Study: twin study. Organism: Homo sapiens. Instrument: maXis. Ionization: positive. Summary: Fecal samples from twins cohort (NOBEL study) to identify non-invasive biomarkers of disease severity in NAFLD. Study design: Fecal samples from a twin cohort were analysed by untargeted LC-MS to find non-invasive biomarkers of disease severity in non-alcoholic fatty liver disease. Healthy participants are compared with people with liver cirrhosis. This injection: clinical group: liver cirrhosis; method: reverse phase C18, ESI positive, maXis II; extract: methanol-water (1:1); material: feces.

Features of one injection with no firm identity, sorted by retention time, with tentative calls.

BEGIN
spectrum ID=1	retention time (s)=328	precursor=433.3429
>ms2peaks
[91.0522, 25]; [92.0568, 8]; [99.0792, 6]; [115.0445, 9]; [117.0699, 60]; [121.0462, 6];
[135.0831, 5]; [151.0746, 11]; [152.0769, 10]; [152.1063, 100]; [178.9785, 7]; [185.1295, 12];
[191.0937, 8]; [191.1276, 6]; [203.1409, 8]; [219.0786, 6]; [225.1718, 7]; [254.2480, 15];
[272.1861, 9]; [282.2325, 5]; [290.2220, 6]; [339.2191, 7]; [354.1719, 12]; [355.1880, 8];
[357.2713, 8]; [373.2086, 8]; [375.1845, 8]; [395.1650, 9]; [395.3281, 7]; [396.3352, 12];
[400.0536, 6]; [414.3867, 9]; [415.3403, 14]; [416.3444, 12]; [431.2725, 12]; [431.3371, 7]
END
Low-mass fragments fit 152.1063 C9H14NO+, 117.0699 C9H9+. Candidate ion formulas, none certain: C26H45N2O3+ (38% of fragment height). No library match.

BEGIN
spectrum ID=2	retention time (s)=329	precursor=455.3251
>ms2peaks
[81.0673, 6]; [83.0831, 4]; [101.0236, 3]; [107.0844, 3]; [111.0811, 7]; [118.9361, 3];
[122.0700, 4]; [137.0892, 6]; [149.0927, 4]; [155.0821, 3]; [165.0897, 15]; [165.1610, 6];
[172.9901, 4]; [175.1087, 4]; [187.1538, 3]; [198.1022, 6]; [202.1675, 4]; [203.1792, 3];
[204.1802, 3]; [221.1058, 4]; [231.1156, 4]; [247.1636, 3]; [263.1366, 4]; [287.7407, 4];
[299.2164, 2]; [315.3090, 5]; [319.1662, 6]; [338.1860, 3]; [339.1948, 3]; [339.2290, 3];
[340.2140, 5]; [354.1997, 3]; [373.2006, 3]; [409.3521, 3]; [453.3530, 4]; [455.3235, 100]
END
Low-mass fragments fit 122.0700 C6H8N3+, 107.0844 C8H11+. Formula: undetermined. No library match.

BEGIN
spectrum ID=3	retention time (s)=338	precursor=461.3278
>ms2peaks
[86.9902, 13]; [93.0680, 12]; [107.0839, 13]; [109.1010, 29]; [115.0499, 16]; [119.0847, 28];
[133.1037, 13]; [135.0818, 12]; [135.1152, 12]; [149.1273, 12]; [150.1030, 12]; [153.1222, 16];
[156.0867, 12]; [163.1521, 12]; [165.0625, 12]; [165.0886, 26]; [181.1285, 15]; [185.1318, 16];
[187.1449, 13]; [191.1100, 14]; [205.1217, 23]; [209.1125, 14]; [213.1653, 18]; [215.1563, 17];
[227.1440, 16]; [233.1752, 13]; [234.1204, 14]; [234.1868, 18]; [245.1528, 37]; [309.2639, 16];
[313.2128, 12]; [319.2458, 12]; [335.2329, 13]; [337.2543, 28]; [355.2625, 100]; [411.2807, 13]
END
Tentative composition C28H45O5+. This scan alone may not settle the call.

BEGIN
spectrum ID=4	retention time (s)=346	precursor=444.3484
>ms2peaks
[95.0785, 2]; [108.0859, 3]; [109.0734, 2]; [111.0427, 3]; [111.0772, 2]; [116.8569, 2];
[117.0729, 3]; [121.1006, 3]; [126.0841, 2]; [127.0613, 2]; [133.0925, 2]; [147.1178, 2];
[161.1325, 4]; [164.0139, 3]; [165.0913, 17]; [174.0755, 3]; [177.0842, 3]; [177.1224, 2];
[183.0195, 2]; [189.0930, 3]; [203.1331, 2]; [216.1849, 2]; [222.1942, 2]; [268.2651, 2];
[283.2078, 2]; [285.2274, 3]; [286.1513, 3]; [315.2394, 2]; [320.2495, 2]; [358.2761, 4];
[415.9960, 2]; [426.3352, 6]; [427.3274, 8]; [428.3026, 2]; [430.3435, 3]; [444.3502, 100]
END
Mass differences fit H2O to 426.3352. Low-mass fragments fit 121.1006 C9H13+. Formula: undetermined. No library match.

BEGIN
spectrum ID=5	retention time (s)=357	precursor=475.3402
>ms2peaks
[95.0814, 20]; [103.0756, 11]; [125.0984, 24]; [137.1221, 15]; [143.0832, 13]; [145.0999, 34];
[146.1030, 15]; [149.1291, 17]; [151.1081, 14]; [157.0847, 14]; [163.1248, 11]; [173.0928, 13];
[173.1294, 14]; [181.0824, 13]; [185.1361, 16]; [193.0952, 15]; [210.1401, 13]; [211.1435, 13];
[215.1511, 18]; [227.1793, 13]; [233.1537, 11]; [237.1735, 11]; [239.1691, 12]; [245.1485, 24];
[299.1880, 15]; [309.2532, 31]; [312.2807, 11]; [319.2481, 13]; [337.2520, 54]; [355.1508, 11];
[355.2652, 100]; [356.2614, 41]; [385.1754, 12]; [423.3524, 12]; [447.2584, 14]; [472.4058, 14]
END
Tentative composition C29H47O5+. Some main peaks are unassigned, so the spectrum may be mixed.

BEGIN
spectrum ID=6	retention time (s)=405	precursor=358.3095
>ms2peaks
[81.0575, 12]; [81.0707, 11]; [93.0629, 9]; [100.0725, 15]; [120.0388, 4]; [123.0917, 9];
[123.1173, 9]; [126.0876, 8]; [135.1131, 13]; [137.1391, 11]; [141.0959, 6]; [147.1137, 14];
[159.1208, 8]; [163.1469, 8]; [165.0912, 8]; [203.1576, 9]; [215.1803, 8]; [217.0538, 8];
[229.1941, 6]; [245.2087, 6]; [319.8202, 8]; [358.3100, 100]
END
Tentative composition C24H40NO+. This ion alone may not settle the call.
